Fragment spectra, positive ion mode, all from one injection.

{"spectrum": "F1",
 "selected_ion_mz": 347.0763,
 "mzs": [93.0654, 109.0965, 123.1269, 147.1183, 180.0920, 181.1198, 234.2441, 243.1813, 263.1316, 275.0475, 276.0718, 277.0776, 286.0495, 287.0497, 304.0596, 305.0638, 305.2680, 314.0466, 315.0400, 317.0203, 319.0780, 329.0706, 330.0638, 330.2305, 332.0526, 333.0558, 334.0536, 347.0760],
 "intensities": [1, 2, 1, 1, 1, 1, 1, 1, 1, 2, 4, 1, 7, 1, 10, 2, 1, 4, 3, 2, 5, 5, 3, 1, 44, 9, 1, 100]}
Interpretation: Mass differences fit CO to 319.0780. C17H15O8+; most likely C17H14O8 as [M+H]+. No structure assigned. Estimated probability 0.83. Retention time: 5.2 min.

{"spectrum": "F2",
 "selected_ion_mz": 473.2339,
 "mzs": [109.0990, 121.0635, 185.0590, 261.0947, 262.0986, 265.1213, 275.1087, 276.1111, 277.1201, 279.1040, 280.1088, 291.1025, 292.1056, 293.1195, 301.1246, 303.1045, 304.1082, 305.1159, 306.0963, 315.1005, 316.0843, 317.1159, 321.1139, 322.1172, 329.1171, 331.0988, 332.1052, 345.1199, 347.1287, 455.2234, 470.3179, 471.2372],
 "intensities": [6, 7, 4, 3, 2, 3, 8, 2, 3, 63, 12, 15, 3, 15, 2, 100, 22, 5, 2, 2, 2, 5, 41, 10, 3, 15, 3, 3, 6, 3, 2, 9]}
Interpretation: Ranked ion formulas (unconfirmed): C30H33O5+ (score 0.72, explains 90%); C28H34NaO5+ (score 0.09, explains 91%). If C30H33O5+: assigned ions: 321.1139 C20H17O4+, 303.1045 C20H15O3+, 279.1040 C18H15O3+. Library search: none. Retention time: 5.3 min.

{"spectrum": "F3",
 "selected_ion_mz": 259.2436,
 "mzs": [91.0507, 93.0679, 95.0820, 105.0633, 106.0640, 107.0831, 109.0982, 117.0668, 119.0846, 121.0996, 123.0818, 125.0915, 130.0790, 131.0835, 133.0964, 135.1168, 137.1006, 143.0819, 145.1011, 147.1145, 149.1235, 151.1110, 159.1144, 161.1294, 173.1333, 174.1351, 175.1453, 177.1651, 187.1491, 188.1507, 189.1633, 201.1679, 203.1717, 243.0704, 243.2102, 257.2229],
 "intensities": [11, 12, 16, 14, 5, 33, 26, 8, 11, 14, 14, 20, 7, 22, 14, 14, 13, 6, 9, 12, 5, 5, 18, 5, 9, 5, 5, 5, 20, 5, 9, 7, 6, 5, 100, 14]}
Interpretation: Peaks explained: 243.2102 C18H27+, 189.1633 C14H21+, 187.1491 C14H19+, 135.1168 C10H15+, 121.0996 C9H13+, 119.0846 C9H11+. Best ion formula, uncertain: C19H31+. Some main peaks are unassigned, so the spectrum may be mixed. Retention time: 5.3 min.

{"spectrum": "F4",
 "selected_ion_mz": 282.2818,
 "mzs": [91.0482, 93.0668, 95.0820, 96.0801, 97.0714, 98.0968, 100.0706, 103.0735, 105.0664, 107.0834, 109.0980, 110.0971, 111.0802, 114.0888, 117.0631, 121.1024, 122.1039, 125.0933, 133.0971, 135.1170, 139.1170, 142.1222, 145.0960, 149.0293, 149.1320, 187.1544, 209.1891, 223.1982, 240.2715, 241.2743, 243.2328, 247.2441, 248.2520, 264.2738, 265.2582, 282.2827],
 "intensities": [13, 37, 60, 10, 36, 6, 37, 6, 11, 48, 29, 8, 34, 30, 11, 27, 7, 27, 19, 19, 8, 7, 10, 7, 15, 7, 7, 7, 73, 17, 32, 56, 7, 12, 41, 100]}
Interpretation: Mass differences fit H2O + NH3 to 247.2441, C2H2O to 240.2715. By mass alone: 110.0971 C7H12N+, 98.0968 C6H12N+. No formula scored well. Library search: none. Retention time: 5.4 min.

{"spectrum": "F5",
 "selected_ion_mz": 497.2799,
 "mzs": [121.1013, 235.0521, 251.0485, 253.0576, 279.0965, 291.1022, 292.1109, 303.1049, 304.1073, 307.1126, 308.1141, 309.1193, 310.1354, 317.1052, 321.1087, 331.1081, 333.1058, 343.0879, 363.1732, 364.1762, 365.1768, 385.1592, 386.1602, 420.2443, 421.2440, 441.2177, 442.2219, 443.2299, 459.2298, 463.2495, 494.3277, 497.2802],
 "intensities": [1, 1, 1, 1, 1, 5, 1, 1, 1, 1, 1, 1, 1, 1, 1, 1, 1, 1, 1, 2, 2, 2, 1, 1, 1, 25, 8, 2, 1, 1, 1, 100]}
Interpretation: Mass differences fit C4H8 to 441.2177. C28H43NaO4P+; most likely C28H43O4P as [M+Na]+. No structure assigned. Another ion of the same compound would help confirm this. Estimated probability 0.83. Retention time: 5.4 min.

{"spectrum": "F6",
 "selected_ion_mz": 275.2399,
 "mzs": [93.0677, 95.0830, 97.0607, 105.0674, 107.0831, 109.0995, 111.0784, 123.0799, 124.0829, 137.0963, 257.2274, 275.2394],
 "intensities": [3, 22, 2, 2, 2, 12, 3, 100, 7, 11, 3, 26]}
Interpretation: C19H31O+; most likely C19H30O as [M+H]+. No structure assigned. This scan alone may not settle the call. Estimated probability 0.72. Retention time: 5.5 min.
Structure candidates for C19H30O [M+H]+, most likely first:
- Androstenol, CC12C=CCC1C1CCC3CC(O)CCC3(C)C1CC2, p=27%
- not listed, p=73%

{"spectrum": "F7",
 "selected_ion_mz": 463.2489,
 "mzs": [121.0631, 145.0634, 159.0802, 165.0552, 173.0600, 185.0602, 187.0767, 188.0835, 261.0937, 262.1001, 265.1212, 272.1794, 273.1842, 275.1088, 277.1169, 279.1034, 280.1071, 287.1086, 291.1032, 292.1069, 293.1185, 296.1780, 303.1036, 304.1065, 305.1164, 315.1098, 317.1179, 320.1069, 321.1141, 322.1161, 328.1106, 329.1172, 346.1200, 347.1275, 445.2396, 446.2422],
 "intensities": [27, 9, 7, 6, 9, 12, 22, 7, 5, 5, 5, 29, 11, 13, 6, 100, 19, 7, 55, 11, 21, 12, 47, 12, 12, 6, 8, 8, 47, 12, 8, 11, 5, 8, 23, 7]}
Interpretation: Mass differences fit H2O to 445.2396. Fragment formulas: 321.1141 C20H17O4+, 303.1036 C20H15O3+, 291.1032 C19H15O3+, 279.1034 C18H15O3+. Best ion formula, uncertain: C29H35O5+. Estimated probability 0.65. Retention time: 5.6 min.

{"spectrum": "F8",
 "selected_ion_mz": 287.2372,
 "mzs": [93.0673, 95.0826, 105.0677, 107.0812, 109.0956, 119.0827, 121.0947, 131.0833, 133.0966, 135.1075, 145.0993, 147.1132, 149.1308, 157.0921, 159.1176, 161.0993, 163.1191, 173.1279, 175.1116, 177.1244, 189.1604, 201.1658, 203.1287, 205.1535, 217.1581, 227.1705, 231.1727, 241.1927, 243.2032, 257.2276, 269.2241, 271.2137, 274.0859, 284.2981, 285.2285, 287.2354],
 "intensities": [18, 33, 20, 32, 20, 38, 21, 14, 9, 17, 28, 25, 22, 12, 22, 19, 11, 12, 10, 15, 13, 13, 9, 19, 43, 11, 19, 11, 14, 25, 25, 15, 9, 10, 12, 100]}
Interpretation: Mass differences fit H2O to 269.2241, C2H6O to 241.1927, C4H8 to 231.1727. Fragments: 269.2241 C20H29+, 257.2276 C19H29+, 217.1581 C15H21O+, 159.1176 C12H15+, 149.1308 C11H17+, 145.0993 C11H13+. Composition C20H31O+; not identified further. Some main peaks are unassigned, so the spectrum may be mixed. Retention time: 5.6 min.

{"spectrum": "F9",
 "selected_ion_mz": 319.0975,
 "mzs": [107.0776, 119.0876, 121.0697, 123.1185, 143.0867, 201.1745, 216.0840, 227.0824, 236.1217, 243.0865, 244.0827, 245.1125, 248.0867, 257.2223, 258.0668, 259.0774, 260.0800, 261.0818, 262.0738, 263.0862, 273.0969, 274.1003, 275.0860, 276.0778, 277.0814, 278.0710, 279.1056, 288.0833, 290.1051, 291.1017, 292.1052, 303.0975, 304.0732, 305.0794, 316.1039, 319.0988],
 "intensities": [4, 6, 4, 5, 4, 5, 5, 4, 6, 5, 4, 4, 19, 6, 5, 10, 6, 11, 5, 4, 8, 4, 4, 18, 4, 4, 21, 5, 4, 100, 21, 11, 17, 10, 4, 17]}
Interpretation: Mass differences fit CO to 291.1017, C2H4O2 to 259.0774. Main product ions: 305.0794 C19H13O4+, 291.1017 C19H15O3+. Best ion formula, uncertain: C20H15O4+. Estimated probability 0.77. Retention time: 5.7 min.

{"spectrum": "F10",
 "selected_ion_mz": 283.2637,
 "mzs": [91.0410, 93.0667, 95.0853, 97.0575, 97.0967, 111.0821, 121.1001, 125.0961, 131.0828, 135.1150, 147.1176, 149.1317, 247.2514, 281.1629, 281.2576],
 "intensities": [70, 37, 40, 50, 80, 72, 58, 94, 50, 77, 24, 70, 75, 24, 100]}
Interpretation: Fragments: 135.1150 C10H15+, 125.0961 C8H13O+, 111.0821 C7H11O+. Best ion formula, uncertain: C18H35O2+. Some main peaks are unassigned, so the spectrum may be mixed. Retention time: 5.7 min.

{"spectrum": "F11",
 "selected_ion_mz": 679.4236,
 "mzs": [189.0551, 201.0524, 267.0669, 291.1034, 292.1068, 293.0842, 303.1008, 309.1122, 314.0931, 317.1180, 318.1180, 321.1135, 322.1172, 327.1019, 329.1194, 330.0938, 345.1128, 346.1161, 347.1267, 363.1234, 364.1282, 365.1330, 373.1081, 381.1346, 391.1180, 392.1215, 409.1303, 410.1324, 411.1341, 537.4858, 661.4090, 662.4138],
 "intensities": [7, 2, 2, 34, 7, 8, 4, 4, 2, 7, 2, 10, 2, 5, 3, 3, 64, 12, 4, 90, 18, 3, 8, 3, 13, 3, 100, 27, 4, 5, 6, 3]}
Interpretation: Ranked ion formulas (unconfirmed): C41H59O8+ (score 0.68, explains 90%). The first would be C41H58O8 as [M+H]+. If C41H59O8+: main product ions: 409.1303 C23H21O7+, 363.1234 C22H19O5+, 345.1128 C22H17O4+, 291.1034 C19H15O3+. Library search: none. Retention time: 6.1 min.

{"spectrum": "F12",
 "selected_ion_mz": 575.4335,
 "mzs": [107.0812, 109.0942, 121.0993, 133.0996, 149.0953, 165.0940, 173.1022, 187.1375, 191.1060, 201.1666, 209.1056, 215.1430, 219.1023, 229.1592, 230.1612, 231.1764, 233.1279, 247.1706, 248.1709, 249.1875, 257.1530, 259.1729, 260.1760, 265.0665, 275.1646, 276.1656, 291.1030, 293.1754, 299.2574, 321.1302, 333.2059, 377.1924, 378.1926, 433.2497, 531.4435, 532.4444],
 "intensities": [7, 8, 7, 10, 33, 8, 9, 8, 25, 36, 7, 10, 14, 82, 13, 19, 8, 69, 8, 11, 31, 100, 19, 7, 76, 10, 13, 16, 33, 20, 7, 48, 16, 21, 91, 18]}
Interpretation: Mass differences fit CO2 to 531.4435. Fragment formulas: 531.4435 C34H59O4+, 275.1646 C17H23O3+, 229.1592 C16H21O+. Best ion formula, uncertain: C35H59O6+. Estimated probability 0.86. Retention time: 6.1 min.

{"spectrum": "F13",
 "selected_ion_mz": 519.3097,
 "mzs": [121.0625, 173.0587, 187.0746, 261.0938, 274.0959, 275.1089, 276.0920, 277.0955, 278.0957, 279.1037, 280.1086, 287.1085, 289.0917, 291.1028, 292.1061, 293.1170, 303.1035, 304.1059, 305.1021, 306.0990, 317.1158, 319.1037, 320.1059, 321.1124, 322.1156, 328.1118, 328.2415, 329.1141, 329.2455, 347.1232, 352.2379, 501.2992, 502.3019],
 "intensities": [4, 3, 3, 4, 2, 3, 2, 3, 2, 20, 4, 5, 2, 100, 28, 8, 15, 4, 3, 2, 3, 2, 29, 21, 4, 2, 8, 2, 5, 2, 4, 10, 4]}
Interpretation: Mass differences fit H2O to 501.2992. Ranked ion formulas (unconfirmed): C33H43O5+ (score 0.60, explains 94%). If C33H43O5+: assigned ions: 501.2992 C33H41O4+, 321.1124 C20H17O4+, 303.1035 C20H15O3+, 293.1170 C19H17O3+, 291.1028 C19H15O3+, 279.1037 C18H15O3+. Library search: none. Retention time: 6.2 min.

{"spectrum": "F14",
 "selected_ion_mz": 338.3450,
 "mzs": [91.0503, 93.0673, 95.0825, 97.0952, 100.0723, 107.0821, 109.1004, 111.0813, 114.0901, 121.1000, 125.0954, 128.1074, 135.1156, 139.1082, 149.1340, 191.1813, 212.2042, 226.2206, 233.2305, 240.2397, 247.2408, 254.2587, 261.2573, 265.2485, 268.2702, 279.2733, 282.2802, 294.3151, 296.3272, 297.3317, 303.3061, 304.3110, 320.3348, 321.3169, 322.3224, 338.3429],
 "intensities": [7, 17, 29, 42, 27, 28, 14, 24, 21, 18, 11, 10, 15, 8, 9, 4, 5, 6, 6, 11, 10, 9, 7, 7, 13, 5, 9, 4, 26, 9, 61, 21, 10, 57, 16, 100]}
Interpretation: Mass differences fit NH3 to 321.3169, H2O to 320.3348, H2O + NH3 to 303.3061, C4H8 to 282.2802. Assigned ions: 321.3169 C22H41O+, 303.3061 C22H39+. A weak lead: FA 22:1 amide, C22H43NO, [M+H]+. Estimated probability 0.58. Retention time: 6.2 min.

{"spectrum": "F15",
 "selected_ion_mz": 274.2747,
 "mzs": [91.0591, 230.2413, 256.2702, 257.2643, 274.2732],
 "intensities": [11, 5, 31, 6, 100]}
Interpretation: Composition C16H36NO2+; not identified further. This scan alone may not settle the call. Retention time: 6.7 min.

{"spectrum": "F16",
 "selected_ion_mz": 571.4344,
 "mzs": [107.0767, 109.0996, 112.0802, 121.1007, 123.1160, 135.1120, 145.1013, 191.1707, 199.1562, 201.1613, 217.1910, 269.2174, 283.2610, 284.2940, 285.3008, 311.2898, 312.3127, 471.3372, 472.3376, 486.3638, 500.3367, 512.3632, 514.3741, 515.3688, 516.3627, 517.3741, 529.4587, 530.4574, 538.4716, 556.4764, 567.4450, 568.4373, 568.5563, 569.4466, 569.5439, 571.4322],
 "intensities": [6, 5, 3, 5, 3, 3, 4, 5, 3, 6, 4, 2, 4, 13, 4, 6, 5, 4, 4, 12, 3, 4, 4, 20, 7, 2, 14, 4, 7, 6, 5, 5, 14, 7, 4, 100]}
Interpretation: Mass differences fit C4H8 to 515.3688. Best ion formula, uncertain: C34H60NaO5+. This scan alone may not settle the call. Retention time: 6.8 min.

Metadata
Source: Streptomyces sp. QL37
Mass spectrometer: microTOF LC
Preparation in this study: Culture extracts diluted 1:10 and analysed by microTOF LC-MS; media controls diluted 1:10 or 1:100.
Genotype: empty vector pSET152
Medium: minimal medium (MM)
Project: Streptomyces species QL37 standards
Tags: standards, pure compounds
Repository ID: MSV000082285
